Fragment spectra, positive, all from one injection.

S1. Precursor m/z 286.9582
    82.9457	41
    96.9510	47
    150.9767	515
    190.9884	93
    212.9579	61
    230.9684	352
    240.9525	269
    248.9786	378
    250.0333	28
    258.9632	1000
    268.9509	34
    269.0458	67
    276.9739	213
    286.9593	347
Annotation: Likely inorganic or metal-containing ion. (p = 0.80). It comes off at 0.8 min.

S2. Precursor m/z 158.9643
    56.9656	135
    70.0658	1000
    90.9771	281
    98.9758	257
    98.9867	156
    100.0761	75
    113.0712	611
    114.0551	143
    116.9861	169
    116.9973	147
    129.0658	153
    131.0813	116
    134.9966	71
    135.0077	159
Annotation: No confident match or formula. It comes off at 0.8 min.

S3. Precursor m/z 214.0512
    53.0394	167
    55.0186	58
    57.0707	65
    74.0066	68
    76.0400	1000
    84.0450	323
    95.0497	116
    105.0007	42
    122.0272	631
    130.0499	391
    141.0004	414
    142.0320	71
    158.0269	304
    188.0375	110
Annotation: Fragments with one fitting formula: 76.0400 C2H6NO2+. It comes off at 1.1 min.

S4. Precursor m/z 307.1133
    56.0503	110 "C3H6N+"
    76.0222	95
    76.0400	177 "C2H6NO2+"
    84.0450	1000 "C4H6NO+"
    85.0290	98 "C4H5O2+"
    102.0553	101 "C4H8NO2+"
    130.0499	701 "C5H8NO3+ (loss of C6H11NO5)"
    132.0656	318 "C5H10NO3+ (loss of C6H9NO5)"
    146.0810	230 "C6H12NO3+ (loss of C5H7NO5)"
    160.0604	398 "C6H10NO4+ (loss of C5H9NO4)"
    174.0760	364 "C7H12NO4+ (loss of C4H7NO4)"
    177.0327	125
    231.0432	185
    307.1139	397 "C11H19N2O8+ (precursor)"
Annotation: Ion formula probably C11H19N2O8+. (p = 0.71). It comes off at 1.4 min.
Ranked candidates for C11H18N2O8 [M+H]+: CC(CN(CC(=O)O)CC(=O)O)N(CC(=O)O)CC(=O)O (10%); CC(C(=O)O)N(CCN(CC(=O)O)CC(=O)O)CC(=O)O (4%); something else (86%)

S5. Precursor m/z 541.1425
    50.9059	25
    68.0649	43
    139.1247	22
    140.0164	819 "C6H6NOS+"
    166.0321	102 "C8H8NOS+"
    182.0268	446 "C8H8NO2S+"
    208.0426	192 "C10H10NO2S+"
    225.0683	39
    241.1433	31
    271.0743	1000 "C17H9N3O+•"
    418.8242	25
Annotation: [2M+H]+ of C11H14N2O4S; best candidate, uncertain: 3-(Cystein-S-yl)paracetamol, CC(=O)Nc1ccc(O)c(SCC(N)C(=O)O)c1. Another ion of the same compound would help confirm this. (p = 0.51). It comes off at 4.7 min.

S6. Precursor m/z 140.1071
    57.9356	60
    70.0658	92 "C4H8N+ (loss of C4H6O)"
    71.0497	73 "C4H7O+ (loss of C4H7N)"
    80.9458	110
    84.0814	58 "C5H10N+ (loss of C3H4O)"
    94.0656	169 "C6H8N+ (loss of C2H6O)"
    96.0450	210 "C5H6NO+ (loss of C3H8)"
    98.0608	57 "C5H8NO+ (loss of C3H6)"
    112.0763	61 "C6H10NO+ (loss of C2H4)"
    112.1125	213 "C7H14N+ (loss of CO)"
    116.9650	275
    116.9738	202
    122.0602	93
    140.1069	1000 "C8H14NO+ (precursor)"
Annotation: Ion formula probably C8H14NO+. (p = 0.89). It comes off at 5.0 min.

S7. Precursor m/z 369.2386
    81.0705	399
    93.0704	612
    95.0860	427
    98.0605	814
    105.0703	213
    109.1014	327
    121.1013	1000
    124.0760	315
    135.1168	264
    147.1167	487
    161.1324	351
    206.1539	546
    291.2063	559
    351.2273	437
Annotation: Candidate ion formulas, none certain: C19H33N2O5+, score 0.89. If right, neutral C19H32N2O5, [M+H]+. Under C19H33N2O5+: assigned ions: 206.1539 C13H20NO+, 161.1324 C12H17+, 147.1167 C11H15+, 135.1168 C10H15+, 124.0760 C7H10NO+, 121.1013 C9H13+, 109.1014 C8H13+, 105.0703 C8H9+, 98.0605 C5H8NO+, 95.0860 C7H11+, 93.0704 C7H9+, 81.0705 C6H9+. It comes off at 5.4 min.

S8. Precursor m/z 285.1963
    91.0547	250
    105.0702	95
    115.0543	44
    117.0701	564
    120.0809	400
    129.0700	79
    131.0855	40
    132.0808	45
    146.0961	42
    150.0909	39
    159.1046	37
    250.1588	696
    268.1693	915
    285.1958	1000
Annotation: Composition C18H25N2O+; not identified further. It comes off at 5.5 min.

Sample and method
Species: Homo sapiens
Study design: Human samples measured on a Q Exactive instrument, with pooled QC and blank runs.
Method: Q Exactive
Title: data grenoble-08-06-2020-blabla
